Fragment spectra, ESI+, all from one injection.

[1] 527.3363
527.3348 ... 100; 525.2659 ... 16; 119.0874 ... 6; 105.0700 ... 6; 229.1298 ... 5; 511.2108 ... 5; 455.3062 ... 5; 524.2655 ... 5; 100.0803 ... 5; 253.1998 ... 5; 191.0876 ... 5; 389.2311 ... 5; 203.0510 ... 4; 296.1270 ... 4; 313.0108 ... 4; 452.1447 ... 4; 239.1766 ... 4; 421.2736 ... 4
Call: Best ion formula, uncertain: C30H48NaO6+. This scan alone may not settle the call. tR 4.2 min.

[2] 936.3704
799.2906 ... 100; 771.2888 ... 70; 800.2882 ... 65 C50H42NO9+; 634.2010 ... 45; 121.0648 ... 22 C8H9O+; 512.1666 ... 22; 471.1429 ... 22; 635.2017 ... 18; 538.1463 ... 16; 801.2870 ... 15; 772.3054 ... 15; 662.2065 ... 15 C41H30N2O7+•; 608.2245 ... 14; 675.2357 ... 13; 375.0880 ... 10 C22H15O6+; 799.1765 ... 8; 347.0875 ... 8; 192.0718 ... 8
Call: [M+H]+ of C54H53N3O12; a weak lead is COc1cc(C=C(Oc2cc3c(cc2OC)C=C(C(=O)NCCc2ccc(O)cc2)C(C(=O)NCCc2ccc(O)cc2)C3c2ccc(O)c(OC)c2)C(=O)NCCc2ccc(O)cc2)ccc1O or something close to it. This scan alone may not settle the call. tR 4.2 min.
Chance of each structure for C54H53N3O12 [M+H]+: COc1cc(C=C(Oc2cc3c(cc2OC)C=C(C(=O)NCCc2ccc(O)cc2)C(C(=O)NCCc2ccc(O)cc2)C3c2ccc(O)c(OC)c2)C(=O)NCCc2ccc(O)cc2)ccc1O: 36% | COc1cc(C2Oc3c(OC)cc(C=C(Oc4ccc(C=CC(=O)NCCc5ccc(O)cc5)cc4OC)C(=O)NCCc4ccc(O)cc4)cc3C2C(=O)NCCc2ccc(O)cc2)ccc1O: 6% | not listed: 58%

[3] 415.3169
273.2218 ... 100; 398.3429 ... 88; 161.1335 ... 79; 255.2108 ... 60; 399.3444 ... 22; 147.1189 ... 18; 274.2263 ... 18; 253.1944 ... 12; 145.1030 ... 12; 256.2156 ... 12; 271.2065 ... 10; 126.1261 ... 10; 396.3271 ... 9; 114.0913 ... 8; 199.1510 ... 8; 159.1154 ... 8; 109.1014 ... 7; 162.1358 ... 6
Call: Fragments with one fitting formula: 114.0913 C6H12NO+, 109.1014 C8H13+. tR 4.4 min.

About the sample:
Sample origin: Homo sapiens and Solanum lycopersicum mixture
MS platform: maXis
Material: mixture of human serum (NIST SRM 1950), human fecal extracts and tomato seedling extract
Serum percent: 0
Extract: 70/30 methanol/water, SPE Oasis HLB
Data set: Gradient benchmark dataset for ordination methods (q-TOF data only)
